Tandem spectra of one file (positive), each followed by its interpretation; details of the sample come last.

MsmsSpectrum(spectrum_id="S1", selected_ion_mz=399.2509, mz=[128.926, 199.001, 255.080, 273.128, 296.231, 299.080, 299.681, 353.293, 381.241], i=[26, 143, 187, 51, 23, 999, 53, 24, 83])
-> Ion formula C18H40O7P+; adduct and structure open. This scan alone may not settle the call. Some main peaks are unassigned, so the spectrum may be mixed. Eluted at 79.5 min.

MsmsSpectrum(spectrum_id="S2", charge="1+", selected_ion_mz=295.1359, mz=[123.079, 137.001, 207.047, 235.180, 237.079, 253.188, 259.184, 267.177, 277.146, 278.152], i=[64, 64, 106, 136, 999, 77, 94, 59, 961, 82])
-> Reads as siloxane background ion. This scan alone may not settle the call. (p = 0.93). Eluted at 79.6 min.

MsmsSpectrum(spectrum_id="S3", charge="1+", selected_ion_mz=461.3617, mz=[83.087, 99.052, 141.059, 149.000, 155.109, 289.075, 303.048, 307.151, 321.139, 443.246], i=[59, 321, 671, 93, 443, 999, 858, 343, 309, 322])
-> Ion formula C29H49O4+; adduct and structure open. This scan alone may not settle the call. Some main peaks are unassigned, so the spectrum may be mixed. Eluted at 79.7 min.

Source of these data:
Species: Mus musculus
MS platform: LTQ Orbitrap Velos Pro
Sample: method: lipidomics LC-MS/MS positive mode, LTQ Orbitrap Velos Pro; time: 7 days; treatment: mock inoculation (PBS); material: lung
Title: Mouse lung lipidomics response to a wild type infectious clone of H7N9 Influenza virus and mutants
